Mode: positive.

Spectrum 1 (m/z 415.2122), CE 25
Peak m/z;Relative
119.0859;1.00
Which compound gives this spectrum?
Composition C24H31O6+; not identified further. A better scan would help confirm this. Confidence 0.94. tR 20.8 min.
Peak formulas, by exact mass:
- m/z 119.0859 C9H11+
Possible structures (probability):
- Schizandrin, COc1cc2c(c(OC)c1OC)-c1c(cc(OC)c(OC)c1OC)CC(C)(O)C(C)C2 as [M+H-H2O]+ (38%)
- Dimethyldibenzylidene sorbitol, Cc1ccc(C2OC3COC(c4ccc(C)c(C)c4)OC3C(C(O)CO)O2)cc1C as [M+H]+ (5%)
- other (57%)

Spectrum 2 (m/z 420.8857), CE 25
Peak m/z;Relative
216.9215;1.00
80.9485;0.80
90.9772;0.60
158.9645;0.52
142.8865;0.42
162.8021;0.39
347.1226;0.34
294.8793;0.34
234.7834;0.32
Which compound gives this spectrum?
Likely inorganic or metal-containing ion. Confidence 0.80. tR 20.8 min.

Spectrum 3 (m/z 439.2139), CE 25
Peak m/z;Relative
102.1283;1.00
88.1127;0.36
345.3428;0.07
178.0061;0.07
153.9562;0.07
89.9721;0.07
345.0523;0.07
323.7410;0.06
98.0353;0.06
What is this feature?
Tentative formulas, best first: C15H31N6O9+ (62% of fragment height). Low-mass fragments fit 102.1283 C6H16N+, 98.0353 C3H4N3O+, 88.1127 C5H14N+. tR 20.8 min.

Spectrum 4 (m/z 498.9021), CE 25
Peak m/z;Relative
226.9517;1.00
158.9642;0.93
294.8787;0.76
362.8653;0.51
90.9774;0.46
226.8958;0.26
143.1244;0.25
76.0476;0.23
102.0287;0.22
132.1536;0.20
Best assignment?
Likely inorganic or metal-containing ion. Confidence 0.80. tR 20.8 min.

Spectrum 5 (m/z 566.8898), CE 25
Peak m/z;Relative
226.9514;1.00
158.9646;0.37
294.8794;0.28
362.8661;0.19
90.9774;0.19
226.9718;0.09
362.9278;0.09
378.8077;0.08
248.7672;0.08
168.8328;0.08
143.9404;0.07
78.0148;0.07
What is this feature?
Likely inorganic or metal-containing ion. Confidence 0.80. tR 20.8 min.

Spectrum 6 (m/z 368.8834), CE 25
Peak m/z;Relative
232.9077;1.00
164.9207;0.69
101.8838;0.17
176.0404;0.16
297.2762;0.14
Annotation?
Likely inorganic or metal-containing ion. Confidence 0.65. tR 20.8 min.

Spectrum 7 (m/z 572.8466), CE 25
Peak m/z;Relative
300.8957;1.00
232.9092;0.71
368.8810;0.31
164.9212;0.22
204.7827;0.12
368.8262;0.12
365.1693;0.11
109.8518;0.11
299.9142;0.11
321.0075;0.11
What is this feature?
Likely inorganic or metal-containing ion. Confidence 0.80. tR 20.8 min.

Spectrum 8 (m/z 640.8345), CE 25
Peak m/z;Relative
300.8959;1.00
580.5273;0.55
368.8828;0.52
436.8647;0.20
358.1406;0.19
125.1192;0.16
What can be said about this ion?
Likely inorganic or metal-containing ion. Confidence 0.65. tR 20.8 min.

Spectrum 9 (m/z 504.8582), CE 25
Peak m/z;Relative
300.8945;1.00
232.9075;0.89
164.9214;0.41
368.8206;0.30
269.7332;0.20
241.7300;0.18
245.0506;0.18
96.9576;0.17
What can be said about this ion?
Likely inorganic or metal-containing ion. Confidence 0.80. tR 20.8 min.

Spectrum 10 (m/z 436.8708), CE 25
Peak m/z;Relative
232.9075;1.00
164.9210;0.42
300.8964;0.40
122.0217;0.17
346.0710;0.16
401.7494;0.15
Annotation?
Likely inorganic or metal-containing ion. Confidence 0.80. The spectrum may be mixed. tR 20.8 min.

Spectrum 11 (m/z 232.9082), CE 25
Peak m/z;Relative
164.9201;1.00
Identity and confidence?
Likely inorganic or metal-containing ion. Confidence 0.65. tR 20.8 min.

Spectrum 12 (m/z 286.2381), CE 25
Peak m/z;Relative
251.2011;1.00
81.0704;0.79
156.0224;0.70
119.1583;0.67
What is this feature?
Tentative composition C16H32NO3+. Confidence 0.80. tR 20.8 min.
Peak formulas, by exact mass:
- m/z 81.0704 C6H9+
- m/z 251.2011 C16H27O2+
Possible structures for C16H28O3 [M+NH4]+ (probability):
- NP45, CC1(C)CCCC2(C)C1CCC(C)(O)C2CC(=O)O (10%)
- other (90%)

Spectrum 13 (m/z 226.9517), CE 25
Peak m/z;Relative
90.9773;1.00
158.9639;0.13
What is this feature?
Probably not a sample metabolite as such: salt cluster ion, C3HO4F3Na3+. Confidence 0.97. tR 20.8 min.

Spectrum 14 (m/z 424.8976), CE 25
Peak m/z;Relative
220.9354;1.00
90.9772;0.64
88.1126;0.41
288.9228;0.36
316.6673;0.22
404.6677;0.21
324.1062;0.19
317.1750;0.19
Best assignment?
Likely inorganic or metal-containing ion. A better scan would help confirm this. Confidence 0.78. tR 20.8 min.

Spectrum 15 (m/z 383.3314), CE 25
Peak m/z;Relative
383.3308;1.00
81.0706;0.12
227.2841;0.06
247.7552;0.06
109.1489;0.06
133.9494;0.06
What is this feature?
Tentative composition C27H43O+. A better scan would help confirm this. tR 20.8 min.

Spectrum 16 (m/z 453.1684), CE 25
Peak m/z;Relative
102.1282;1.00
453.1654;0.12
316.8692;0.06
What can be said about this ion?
Tentative formulas, best first: C21H29N2O7S+ (59% of fragment height). Low-mass fragments fit 102.1282 C6H16N+. The spectrum may be mixed. tR 20.8 min.

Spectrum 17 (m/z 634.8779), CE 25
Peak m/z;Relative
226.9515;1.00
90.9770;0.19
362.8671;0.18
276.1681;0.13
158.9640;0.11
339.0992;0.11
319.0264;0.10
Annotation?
Likely inorganic or metal-containing ion. Confidence 0.80. tR 20.8 min.

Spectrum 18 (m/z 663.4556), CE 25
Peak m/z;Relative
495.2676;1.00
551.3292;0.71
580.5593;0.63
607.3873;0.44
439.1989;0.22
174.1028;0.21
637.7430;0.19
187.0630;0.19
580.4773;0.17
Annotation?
Tentative composition C42H64O4P+. A better scan would help confirm this. tR 20.8 min.

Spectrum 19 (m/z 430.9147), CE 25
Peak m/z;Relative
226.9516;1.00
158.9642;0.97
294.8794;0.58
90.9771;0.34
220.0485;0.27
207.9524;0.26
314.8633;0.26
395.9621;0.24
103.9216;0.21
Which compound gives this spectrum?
Likely inorganic or metal-containing ion. Confidence 0.80. tR 20.9 min.

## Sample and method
MS platform: Thermo Q Exactive Orbitrap
Run type: pooled QC
Method: positive ion mode
Sample metadata: sample source: Renal cancer cells (RCC4) Factor Value[Ion; material: Renal cancer cells (RCC4); chromatography: Reversed phase; ACQUITY UPLC CSH C18 (150 x 2.1mm,1.7um)
Study: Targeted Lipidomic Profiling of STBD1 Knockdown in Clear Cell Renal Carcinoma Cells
